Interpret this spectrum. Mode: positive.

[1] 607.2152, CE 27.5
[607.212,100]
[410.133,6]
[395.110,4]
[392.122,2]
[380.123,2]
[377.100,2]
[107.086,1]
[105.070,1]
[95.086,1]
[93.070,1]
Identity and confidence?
Low-mass fragments fit 107.086 C8H11+, 105.070 C8H9+, 95.086 C7H11+, 93.070 C7H9+.

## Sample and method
Study organism: Rostellularia procumbens
Mass spectrometer: Q Exactive
Project: Reference metabolome of Rostellularia procumbens, several tissues, redundant spectra removed
